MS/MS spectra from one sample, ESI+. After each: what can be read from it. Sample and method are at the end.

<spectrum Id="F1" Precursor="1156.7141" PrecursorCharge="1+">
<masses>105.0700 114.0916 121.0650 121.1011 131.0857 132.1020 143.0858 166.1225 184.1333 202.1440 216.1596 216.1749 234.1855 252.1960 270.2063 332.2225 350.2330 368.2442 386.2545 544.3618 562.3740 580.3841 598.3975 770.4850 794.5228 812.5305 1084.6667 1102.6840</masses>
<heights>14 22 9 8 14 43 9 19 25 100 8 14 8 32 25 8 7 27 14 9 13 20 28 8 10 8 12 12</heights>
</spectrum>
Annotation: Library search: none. No confident formula. Losses from the precursor: 3 H2O to 1102.6840. Low-mass fragments fit 143.0858 C11H11+, 132.1020 C6H14NO2+, 131.0857 C10H11+, 121.1011 C9H13+, 121.0650 C8H9O+, 114.0916 C6H12NO+, 105.0700 C8H9+. It comes off at 309 s.

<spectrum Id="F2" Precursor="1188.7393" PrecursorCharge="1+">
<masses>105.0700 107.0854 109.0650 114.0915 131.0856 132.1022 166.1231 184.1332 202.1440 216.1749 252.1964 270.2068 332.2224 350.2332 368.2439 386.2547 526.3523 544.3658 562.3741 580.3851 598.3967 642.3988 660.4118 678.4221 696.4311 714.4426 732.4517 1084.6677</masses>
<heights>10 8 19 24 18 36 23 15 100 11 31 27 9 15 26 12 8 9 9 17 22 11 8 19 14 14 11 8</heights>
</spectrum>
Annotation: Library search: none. No confident formula. Low-mass fragments fit 166.1231 C10H16NO+, 132.1022 C6H14NO2+, 131.0856 C10H11+, 114.0915 C6H12NO+, 109.0650 C7H9O+, 107.0854 C8H11+, 105.0700 C8H9+. It comes off at 324 s.

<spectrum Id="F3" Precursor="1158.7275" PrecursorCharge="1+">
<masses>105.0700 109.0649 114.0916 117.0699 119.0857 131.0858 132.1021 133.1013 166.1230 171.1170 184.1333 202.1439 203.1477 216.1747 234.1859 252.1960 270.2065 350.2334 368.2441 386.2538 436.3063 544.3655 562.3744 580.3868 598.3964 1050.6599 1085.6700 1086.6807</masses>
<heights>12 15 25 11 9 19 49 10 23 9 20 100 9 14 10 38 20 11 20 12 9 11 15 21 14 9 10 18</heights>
<ion>"C8H9+" "C7H9O+" "C6H12NO+" "C9H9+" "C9H11+" "C10H11+" "C6H14NO2+" "C10H13+" "C10H16NO+" "C13H15+" "C10H18NO2+" "C10H20NO3+" "" "C15H22N+" "C15H24NO+" "C15H26NO2+" "C15H28NO3+" "C20H32NO4+" "C20H34NO5+" "C20H36NO6+" "C25H42NO5+" "" "" "" "" "" "C60H95NO16+•" "C61H98O16+•"</ion>
</spectrum>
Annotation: Ion formula probably C64H104NO17+. This ion alone may not settle the call. Estimated probability 0.81. It comes off at 324 s.

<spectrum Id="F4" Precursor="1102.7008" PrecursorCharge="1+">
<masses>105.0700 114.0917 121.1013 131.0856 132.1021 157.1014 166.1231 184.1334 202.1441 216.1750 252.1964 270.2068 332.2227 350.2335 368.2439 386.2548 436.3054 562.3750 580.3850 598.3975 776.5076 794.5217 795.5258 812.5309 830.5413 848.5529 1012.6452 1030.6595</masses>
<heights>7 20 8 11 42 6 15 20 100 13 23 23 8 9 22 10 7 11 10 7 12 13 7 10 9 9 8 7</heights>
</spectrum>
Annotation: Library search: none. No confident formula. Low-mass fragments fit 166.1231 C10H16NO+, 157.1014 C12H13+, 132.1021 C6H14NO2+, 131.0856 C10H11+, 121.1013 C9H13+, 114.0917 C6H12NO+, 105.0700 C8H9+. It comes off at 326 s.

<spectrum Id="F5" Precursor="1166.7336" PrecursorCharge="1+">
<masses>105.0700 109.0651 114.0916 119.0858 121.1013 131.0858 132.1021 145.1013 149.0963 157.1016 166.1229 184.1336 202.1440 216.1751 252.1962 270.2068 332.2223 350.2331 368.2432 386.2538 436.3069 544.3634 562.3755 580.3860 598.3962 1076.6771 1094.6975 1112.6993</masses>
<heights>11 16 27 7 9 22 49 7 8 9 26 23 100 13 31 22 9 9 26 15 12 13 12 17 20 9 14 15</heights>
<ion>"C8H9+" "C7H9O+" "C6H12NO+" "C9H11+" "C9H13+" "C10H11+" "C6H14NO2+" "C11H13+" "C10H13O+" "C12H13+" "C10H16NO+" "C10H18NO2+" "C10H20NO3+" "C15H22N+" "C15H26NO2+" "C15H28NO3+" "C20H30NO3+" "C20H32NO4+" "C20H34NO5+" "C20H36NO6+" "C25H42NO5+" "" "" "" "" "C66H94NO11+ (loss of H10O5)" "C66H96NO12+ (loss of H8O4)" "C66H98NO13+ (loss of 3 H2O)"</ion>
</spectrum>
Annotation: Tentatively Linearmycin B, CC(=CC=CC=CC=CC=CCCC=CC(C)C(O)C(C)C(O)C=CC=CC=CC=CC=CCC(O)C(C)C(=O)CC(O)CC(O)CC(O)C=CCC(O)CC(O)CC(O)CC(O)C=CCC(O)C=CCC(O)CC(O)CCCN)C(=O)O or a related isomer (C66H103NO16, [M+H]+). Estimated probability 0.51. It comes off at 334 s.
Ranked candidates for C66H103NO16 [M+H]+: Linearmycin B, CC(=CC=CC=CC=CC=CCCC=CC(C)C(O)C(C)C(O)C=CC=CC=CC=CC=CCC(O)C(C)C(=O)CC(O)CC(O)CC(O)C=CCC(O)CC(O)CC(O)CC(O)C=CCC(O)C=CCC(O)CC(O)CCCN)C(=O)O, p=37%; not listed, p=63%

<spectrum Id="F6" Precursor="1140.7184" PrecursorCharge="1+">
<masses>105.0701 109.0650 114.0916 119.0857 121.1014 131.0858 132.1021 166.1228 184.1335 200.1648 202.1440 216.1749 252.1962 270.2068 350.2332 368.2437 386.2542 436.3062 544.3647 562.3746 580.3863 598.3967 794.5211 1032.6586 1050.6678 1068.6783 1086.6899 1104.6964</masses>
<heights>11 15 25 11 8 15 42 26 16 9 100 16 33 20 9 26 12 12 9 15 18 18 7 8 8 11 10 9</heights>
<ion>"C8H9+" "C7H9O+" "C6H12NO+" "C9H11+" "C9H13+" "C10H11+" "C6H14NO2+" "C10H16NO+" "C10H18NO2+" "C11H22NO2+" "C10H20NO3+" "C15H22N+" "C15H26NO2+" "C15H28NO3+" "C20H32NO4+" "C20H34NO5+" "C20H36NO6+" "C25H42NO5+" "" "" "" "" "C47H72NO9+" "C57H94NO15+ (loss of C7H8O)" "" "C64H94NO12+ (loss of H8O4)" "C64H96NO13+ (loss of 3 H2O)" "C64H98NO14+ (loss of 2 H2O)"</ion>
</spectrum>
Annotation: Tentatively Linearmycin A, CC(=CC=CC=CC=CCCC=CC(C)C(O)C(C)C(O)C=CC=CC=CC=CC=CCC(O)C(C)C(=O)CC(O)CC(O)CC(O)C=CCC(O)CC(O)CC(O)CC(O)C=CCC(O)C=CCC(O)CC(O)CCCN)C(=O)O or a related isomer (C64H101NO16, [M+H]+). Estimated probability 0.51. It comes off at 335 s.
Ranked candidates for C64H101NO16 [M+H]+: Linearmycin A, CC(=CC=CC=CC=CCCC=CC(C)C(O)C(C)C(O)C=CC=CC=CC=CC=CCC(O)C(C)C(=O)CC(O)CC(O)CC(O)C=CCC(O)CC(O)CC(O)CC(O)C=CCC(O)C=CCC(O)CC(O)CCCN)C(=O)O, p=11%; not listed, p=89%

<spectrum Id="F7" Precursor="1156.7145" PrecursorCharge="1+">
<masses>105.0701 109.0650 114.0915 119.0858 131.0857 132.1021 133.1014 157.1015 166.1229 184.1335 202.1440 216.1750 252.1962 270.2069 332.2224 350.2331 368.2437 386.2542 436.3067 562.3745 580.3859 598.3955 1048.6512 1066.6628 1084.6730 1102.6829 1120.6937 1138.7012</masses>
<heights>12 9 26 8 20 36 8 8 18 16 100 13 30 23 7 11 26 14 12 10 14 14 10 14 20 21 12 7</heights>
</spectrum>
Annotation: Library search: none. No confident formula. Losses from the precursor: 2 H2O to 1120.6937, 3 H2O to 1102.6829. Low-mass fragments fit 166.1229 C10H16NO+, 157.1015 C12H13+, 133.1014 C10H13+, 132.1021 C6H14NO2+, 131.0857 C10H11+, 119.0858 C9H11+, 114.0915 C6H12NO+, 109.0650 C7H9O+, 105.0701 C8H9+. It comes off at 343 s.

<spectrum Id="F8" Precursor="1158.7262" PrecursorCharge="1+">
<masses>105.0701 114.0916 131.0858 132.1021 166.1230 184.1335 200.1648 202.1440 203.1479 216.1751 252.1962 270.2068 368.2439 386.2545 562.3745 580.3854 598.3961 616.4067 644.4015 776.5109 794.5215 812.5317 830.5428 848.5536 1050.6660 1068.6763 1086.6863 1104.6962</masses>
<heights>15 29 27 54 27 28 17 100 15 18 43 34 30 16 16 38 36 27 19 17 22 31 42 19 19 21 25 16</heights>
<ion>"C8H9+" "C6H12NO+" "C10H11+" "C6H14NO2+" "C10H16NO+" "C10H18NO2+" "C11H22NO2+" "C10H20NO3+" "" "C15H22N+" "C15H26NO2+" "C15H28NO3+" "C20H34NO5+" "C20H36NO6+" "" "" "" "" "C33H58NO11+" "C47H70NO8+" "C47H72NO9+" "C47H74NO10+" "" "" "C61H94O14+•" "C64H94NO12+ (loss of H10O5)" "C64H96NO13+ (loss of H8O4)" "C64H98NO14+ (loss of 3 H2O)"</ion>
</spectrum>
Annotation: Ion formula probably C64H104NO17+. This ion alone may not settle the call. Estimated probability 0.67. It comes off at 351 s.

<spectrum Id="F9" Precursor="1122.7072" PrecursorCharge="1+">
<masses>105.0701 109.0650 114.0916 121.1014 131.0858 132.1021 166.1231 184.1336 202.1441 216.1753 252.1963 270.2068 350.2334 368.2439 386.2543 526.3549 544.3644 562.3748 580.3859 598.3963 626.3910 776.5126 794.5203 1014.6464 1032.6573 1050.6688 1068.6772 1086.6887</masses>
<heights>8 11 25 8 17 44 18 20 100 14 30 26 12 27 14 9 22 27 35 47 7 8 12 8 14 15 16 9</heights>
<ion>"C8H9+" "C7H9O+" "C6H12NO+" "C9H13+" "C10H11+" "C6H14NO2+" "C10H16NO+" "C10H18NO2+" "C10H20NO3+" "C15H22N+" "C15H26NO2+" "C15H28NO3+" "C20H32NO4+" "C20H34NO5+" "C20H36NO6+" "" "" "" "" "" "C33H56NO10+" "" "C47H72NO9+" "C57H92NO14+ (loss of C7H8O)" "" "C64H92NO11+ (loss of H8O4)" "C64H94NO12+ (loss of 3 H2O)" "C64H96NO13+ (loss of 2 H2O)"</ion>
</spectrum>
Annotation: Tentatively Linearmycin A, CC(=CC=CC=CC=CCCC=CC(C)C(O)C(C)C(O)C=CC=CC=CC=CC=CCC(O)C(C)C(=O)CC(O)CC(O)CC(O)C=CCC(O)CC(O)CC(O)CC(O)C=CCC(O)C=CCC(O)CC(O)CCCN)C(=O)O or a related isomer (C64H101NO16, [M+H-H2O]+). Estimated probability 0.51. It comes off at 352 s.
Ranked candidates for C64H101NO16 [M+H-H2O]+: Linearmycin A, CC(=CC=CC=CC=CCCC=CC(C)C(O)C(C)C(O)C=CC=CC=CC=CC=CCC(O)C(C)C(=O)CC(O)CC(O)CC(O)C=CCC(O)CC(O)CC(O)CC(O)C=CCC(O)C=CCC(O)CC(O)CCCN)C(=O)O, p=18%; not listed, p=82%

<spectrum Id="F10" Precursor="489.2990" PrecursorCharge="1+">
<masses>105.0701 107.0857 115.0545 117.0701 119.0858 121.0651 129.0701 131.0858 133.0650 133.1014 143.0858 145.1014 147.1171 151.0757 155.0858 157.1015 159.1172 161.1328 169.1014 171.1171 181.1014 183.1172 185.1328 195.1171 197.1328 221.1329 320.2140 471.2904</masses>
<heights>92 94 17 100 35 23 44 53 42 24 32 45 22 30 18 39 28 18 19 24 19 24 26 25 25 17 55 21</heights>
<ion>"C8H9+" "C8H11+" "C9H7+" "C9H9+" "C9H11+" "C8H9O+" "C10H9+" "C10H11+" "C9H9O+" "C10H13+" "C11H11+" "C11H13+" "C11H15+" "C9H11O2+" "C12H11+" "C12H13+" "C12H15+" "C12H17+" "C13H13+" "C13H15+" "C14H13+" "C14H15+" "C14H17+" "C15H15+" "C15H17+" "C17H17+" "C23H28O+•" "C32H39O3+ (loss of H2O)"</ion>
</spectrum>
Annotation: Ion formula probably C32H41O4+. Estimated probability 0.76. It comes off at 352 s.

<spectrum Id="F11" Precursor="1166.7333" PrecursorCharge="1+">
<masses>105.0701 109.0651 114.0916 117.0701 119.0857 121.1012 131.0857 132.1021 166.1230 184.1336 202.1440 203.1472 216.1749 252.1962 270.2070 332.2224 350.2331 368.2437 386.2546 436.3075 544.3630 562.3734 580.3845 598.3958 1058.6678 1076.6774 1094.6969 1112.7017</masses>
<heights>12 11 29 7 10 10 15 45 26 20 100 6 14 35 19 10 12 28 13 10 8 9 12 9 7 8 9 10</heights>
<ion>"C8H9+" "C7H9O+" "C6H12NO+" "C9H9+" "C9H11+" "C9H13+" "C10H11+" "C6H14NO2+" "C10H16NO+" "C10H18NO2+" "C10H20NO3+" "" "C15H22N+" "C15H26NO2+" "C15H28NO3+" "C20H30NO3+" "C20H32NO4+" "C20H34NO5+" "C20H36NO6+" "C25H42NO5+" "" "" "" "" "" "C66H94NO11+ (loss of H10O5)" "C66H96NO12+ (loss of H8O4)" "C66H98NO13+ (loss of 3 H2O)"</ion>
</spectrum>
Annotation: Tentatively Linearmycin B, CC(=CC=CC=CC=CC=CCCC=CC(C)C(O)C(C)C(O)C=CC=CC=CC=CC=CCC(O)C(C)C(=O)CC(O)CC(O)CC(O)C=CCC(O)CC(O)CC(O)CC(O)C=CCC(O)C=CCC(O)CC(O)CCCN)C(=O)O or a related isomer (C66H103NO16, [M+H]+). Estimated probability 0.51. It comes off at 360 s.
Ranked candidates for C66H103NO16 [M+H]+: Linearmycin B, CC(=CC=CC=CC=CC=CCCC=CC(C)C(O)C(C)C(O)C=CC=CC=CC=CC=CCC(O)C(C)C(=O)CC(O)CC(O)CC(O)C=CCC(O)CC(O)CC(O)CC(O)C=CCC(O)C=CCC(O)CC(O)CCCN)C(=O)O, p=37%; not listed, p=63%

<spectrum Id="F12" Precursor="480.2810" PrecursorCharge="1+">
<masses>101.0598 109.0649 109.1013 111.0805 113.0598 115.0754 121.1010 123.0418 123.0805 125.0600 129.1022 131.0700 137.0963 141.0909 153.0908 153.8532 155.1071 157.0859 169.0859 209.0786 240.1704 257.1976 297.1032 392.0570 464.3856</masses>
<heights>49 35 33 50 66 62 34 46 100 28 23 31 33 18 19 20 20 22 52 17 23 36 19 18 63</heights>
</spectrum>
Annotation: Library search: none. No confident formula. Low-mass fragments fit 155.1071 C9H15O2+, 137.0963 C9H13O+, 125.0600 C7H9O2+, 121.1010 C9H13+, 115.0754 C6H11O2+, 113.0598 C6H9O2+, 109.1013 C8H13+, 109.0649 C7H9O+, 101.0598 C5H9O2+. It comes off at 379 s.

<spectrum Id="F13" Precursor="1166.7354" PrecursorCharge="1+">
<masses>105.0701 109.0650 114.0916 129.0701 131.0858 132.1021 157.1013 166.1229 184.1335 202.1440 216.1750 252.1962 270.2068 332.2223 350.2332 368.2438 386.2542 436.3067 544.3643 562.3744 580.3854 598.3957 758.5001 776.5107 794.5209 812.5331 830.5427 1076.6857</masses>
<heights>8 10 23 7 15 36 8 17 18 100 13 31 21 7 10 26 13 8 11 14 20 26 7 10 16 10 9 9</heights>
<ion>"C8H9+" "C7H9O+" "C6H12NO+" "C10H9+" "C10H11+" "C6H14NO2+" "C12H13+" "C10H16NO+" "C10H18NO2+" "C10H20NO3+" "C15H22N+" "C15H26NO2+" "C15H28NO3+" "C20H30NO3+" "C20H32NO4+" "C20H34NO5+" "C20H36NO6+" "C25H42NO5+" "" "" "" "" "C47H68NO7+" "C47H70NO8+" "C47H72NO9+" "" "" ""</ion>
</spectrum>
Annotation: Tentatively Linearmycin B, CC(=CC=CC=CC=CC=CCCC=CC(C)C(O)C(C)C(O)C=CC=CC=CC=CC=CCC(O)C(C)C(=O)CC(O)CC(O)CC(O)C=CCC(O)CC(O)CC(O)CC(O)C=CCC(O)C=CCC(O)CC(O)CCCN)C(=O)O or a related isomer (C66H103NO16, [M+H]+). Estimated probability 0.51. It comes off at 384 s.
Ranked candidates for C66H103NO16 [M+H]+: Linearmycin B, CC(=CC=CC=CC=CC=CCCC=CC(C)C(O)C(C)C(O)C=CC=CC=CC=CC=CCC(O)C(C)C(=O)CC(O)CC(O)CC(O)C=CCC(O)CC(O)CC(O)CC(O)C=CCC(O)C=CCC(O)CC(O)CCCN)C(=O)O, p=37%; not listed, p=63%

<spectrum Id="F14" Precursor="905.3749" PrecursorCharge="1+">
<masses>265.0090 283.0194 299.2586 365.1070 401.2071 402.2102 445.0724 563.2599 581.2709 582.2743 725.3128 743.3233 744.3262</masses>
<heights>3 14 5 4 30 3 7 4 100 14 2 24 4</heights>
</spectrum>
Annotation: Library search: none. No confident formula. Losses from the precursor: C6H10O5 to 743.3233, C12H20O10 to 581.2709. It comes off at 384 s.

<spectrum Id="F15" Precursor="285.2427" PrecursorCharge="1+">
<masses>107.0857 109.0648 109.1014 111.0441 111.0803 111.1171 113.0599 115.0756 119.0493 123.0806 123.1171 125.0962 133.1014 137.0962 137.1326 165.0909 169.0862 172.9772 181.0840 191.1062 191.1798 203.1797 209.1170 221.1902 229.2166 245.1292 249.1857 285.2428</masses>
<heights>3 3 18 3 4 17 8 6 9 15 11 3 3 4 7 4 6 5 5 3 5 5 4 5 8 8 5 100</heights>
<ion>"C8H11+ (loss of C9H22O3)" "C7H9O+ (loss of C10H24O2)" "C8H13+ (loss of C9H20O3)" "C6H7O2+ (loss of C11H26O)" "C7H11O+ (loss of C10H22O2)" "C8H15+ (loss of C9H18O3)" "C6H9O2+ (loss of C11H24O)" "C6H11O2+ (loss of C11H22O)" "" "C8H11O+ (loss of C9H22O2)" "C9H15+ (loss of C8H18O3)" "C8H13O+ (loss of C9H20O2)" "C10H13+ (loss of C7H20O3)" "C9H13O+ (loss of C8H20O2)" "C10H17+ (loss of C7H16O3)" "" "" "" "" "" "C14H23+ (loss of C3H10O3)" "C15H23+ (loss of C2H10O3)" "" "C15H25O+ (loss of C2H8O2)" "C14H29O2+ (loss of C3H4O)" "" "" "C17H33O3+ (precursor)"</ion>
</spectrum>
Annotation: Ion formula probably C17H33O3+. Estimated probability 0.88. It comes off at 386 s.

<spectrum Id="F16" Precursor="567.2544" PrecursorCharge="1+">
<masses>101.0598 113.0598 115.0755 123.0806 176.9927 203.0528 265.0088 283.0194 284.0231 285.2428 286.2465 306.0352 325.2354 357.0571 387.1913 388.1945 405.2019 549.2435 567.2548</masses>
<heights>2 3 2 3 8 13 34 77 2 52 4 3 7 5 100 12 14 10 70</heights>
<ion>"" "" "" "" "C3H7NaO5P+" "C6H12NaO6+" "C6H11NaO8P+" "C6H13NaO9P+" "" "C17H33O3+" "" "" "C17H34NaO4+" "" "C17H33NaO6P+ (loss of C6H12O6)" "" "C17H35NaO7P+ (loss of C6H10O5)" "C23H43NaO11P+ (loss of H2O)" "C23H45NaO12P+ (precursor)"</ion>
</spectrum>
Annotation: Tentatively the lipid LPI 14:0 (C23H45O12P, [M+Na]+). Estimated probability 0.53. It comes off at 392 s.

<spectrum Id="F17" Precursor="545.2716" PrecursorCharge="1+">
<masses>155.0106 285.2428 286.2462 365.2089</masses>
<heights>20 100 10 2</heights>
<ion>"C3H8O5P+" "C17H33O3+" "" ""</ion>
</spectrum>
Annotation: Probably LPI 14:0, C23H45O12P, as [M+H]+. Estimated probability 0.78. It comes off at 395 s.

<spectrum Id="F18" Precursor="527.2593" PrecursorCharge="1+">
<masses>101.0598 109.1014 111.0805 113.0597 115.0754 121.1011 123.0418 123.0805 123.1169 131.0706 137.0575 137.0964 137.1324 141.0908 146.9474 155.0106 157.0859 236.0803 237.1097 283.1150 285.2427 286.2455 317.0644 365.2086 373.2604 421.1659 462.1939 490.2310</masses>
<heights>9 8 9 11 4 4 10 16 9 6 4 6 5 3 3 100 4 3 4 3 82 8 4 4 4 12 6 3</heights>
<ion>"C5H9O2+" "C8H13+" "C7H11O+" "C6H9O2+" "C6H11O2+" "" "" "C8H11O+" "C9H15+" "C6H11O3+" "" "C9H13O+" "C10H17+" "" "" "C3H8O5P+" "" "" "" "" "C17H33O3+" "" "" "C17H34O6P+ (loss of C6H10O5)" "" "" "" ""</ion>
</spectrum>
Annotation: Ion formula probably C23H44O11P+. This ion alone may not settle the call. Estimated probability 0.75. It comes off at 396 s.

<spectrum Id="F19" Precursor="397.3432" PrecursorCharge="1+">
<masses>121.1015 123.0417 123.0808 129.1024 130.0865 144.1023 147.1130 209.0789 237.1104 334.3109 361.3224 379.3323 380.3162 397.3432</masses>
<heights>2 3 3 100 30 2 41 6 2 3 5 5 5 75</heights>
<ion>"" "" "" "C6H13N2O+" "C6H12NO2+" "" "C6H15N2O2+" "" "" "" "C23H41N2O+ (loss of 2 H2O)" "C23H43N2O2+ (loss of H2O)" "C23H42NO3+ (loss of NH3)" "C23H45N2O3+ (precursor)"</ion>
</spectrum>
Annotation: Tentatively the lipid FA 17:1 amide of lysine (C23H44N2O3, [M+H]+). Estimated probability 0.52. It comes off at 407 s.

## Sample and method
Organism or sample type: Streptomyces sp.
Acquired on: Q Exactive
Preparation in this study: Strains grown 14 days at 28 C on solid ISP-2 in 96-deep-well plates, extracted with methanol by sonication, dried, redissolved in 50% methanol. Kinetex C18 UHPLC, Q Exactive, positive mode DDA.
Run details: medium: ISP-2 agar; material: culture extract; extract: methanol; method: C18 reversed phase, positive mode DDA, Q Exactive; time: 14 days
Title: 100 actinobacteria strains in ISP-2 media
